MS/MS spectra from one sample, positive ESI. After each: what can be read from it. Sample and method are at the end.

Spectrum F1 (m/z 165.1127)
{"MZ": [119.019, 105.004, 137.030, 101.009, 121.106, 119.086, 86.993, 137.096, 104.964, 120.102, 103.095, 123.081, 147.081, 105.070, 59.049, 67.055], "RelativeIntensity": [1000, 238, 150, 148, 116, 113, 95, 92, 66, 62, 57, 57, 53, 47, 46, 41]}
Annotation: Best ion formula, uncertain: C7H17O4+. The call may need more than this one scan. Some main peaks are unassigned, so the spectrum may be mixed. tR 491 s.

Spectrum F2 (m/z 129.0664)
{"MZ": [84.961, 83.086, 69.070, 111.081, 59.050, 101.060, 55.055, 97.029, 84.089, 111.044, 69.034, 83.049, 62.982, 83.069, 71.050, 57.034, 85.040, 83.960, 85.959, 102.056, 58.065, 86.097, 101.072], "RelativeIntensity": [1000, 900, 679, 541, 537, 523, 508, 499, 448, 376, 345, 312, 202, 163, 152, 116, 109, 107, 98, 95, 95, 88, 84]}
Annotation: The ion is C5H9N2O2+. tR 492 s.

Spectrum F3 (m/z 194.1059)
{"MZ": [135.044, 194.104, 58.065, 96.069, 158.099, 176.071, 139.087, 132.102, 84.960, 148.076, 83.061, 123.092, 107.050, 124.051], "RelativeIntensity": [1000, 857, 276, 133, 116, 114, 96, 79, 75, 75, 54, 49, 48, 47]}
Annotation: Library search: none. No confident formula. Low-mass fragments fit 139.087 C7H11N2O+, 83.061 C4H7N2+, 58.065 C3H8N+. tR 492 s.

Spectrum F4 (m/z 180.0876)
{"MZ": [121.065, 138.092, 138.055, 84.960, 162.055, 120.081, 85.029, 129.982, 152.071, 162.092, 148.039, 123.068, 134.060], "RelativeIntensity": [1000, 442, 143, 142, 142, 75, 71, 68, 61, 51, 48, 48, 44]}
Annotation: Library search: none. No confident formula. Low-mass fragments fit 138.055 C7H8NO2+, 120.081 C8H10N+. tR 493 s.

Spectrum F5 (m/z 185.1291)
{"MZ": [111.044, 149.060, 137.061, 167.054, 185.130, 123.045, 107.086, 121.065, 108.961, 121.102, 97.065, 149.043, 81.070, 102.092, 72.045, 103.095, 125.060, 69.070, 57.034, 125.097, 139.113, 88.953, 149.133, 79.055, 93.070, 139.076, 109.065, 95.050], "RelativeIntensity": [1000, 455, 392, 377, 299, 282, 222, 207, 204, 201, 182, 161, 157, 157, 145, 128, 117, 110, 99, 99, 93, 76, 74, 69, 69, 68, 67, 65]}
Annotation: Best ion formula, uncertain: C9H17N2O2+. tR 493 s.
Annotated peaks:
- 185.130 C9H17N2O2+ precursor
- 139.076 C8H11O2+
- 125.097 C8H13O+
- 125.060 C7H9O2+
- 121.065 C8H9O+
- 111.044 C6H7O2+
- 109.065 C7H9O+
- 107.086 C8H11+
- 102.092 C5H12NO+
- 97.065 C6H9O+
- 95.050 C6H7O+
- 93.070 C7H9+
- 81.070 C6H9+
- 79.055 C6H7+
- 72.045 C3H6NO+
- 69.070 C5H9+
- 57.034 C3H5O+

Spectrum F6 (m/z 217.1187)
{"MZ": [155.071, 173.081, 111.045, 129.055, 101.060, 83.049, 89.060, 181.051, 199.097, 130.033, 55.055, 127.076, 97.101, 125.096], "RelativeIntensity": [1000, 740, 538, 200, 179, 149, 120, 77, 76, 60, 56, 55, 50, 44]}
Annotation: Best ion formula, uncertain: C9H17N2O4+. This scan alone may not settle the call. tR 493 s.
Annotated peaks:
- 173.081 C8H13O4+
- 155.071 C8H11O3+
- 129.055 C6H9O3+
- 127.076 C7H11O2+
- 125.096 C8H13O+
- 111.045 C6H7O2+
- 101.060 C5H9O2+
- 97.101 C7H13+
- 89.060 C4H9O2+
- 83.049 C5H7O+
- 55.055 C4H7+

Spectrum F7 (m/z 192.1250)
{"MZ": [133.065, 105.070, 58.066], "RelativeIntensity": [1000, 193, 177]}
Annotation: The ion is C9H14N5+. This scan alone may not settle the call. tR 495 s.

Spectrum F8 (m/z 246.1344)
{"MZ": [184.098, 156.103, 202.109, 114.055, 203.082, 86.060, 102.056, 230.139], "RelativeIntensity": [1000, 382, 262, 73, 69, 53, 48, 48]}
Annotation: Best ion formula, uncertain: C11H20NO5+. tR 495 s.
Annotated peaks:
- 202.109 C9H16NO4+
- 184.098 C9H14NO3+
- 156.103 C8H14NO2+
- 114.055 C5H8NO2+
- 102.056 C4H8NO2+
- 86.060 C4H8NO+

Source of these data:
Acquired on: Q Exactive
Preparation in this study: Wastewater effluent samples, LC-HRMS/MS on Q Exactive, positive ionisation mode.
Material: wastewater effluent
Method: positive mode LC-MS/MS Q Exactive
Title: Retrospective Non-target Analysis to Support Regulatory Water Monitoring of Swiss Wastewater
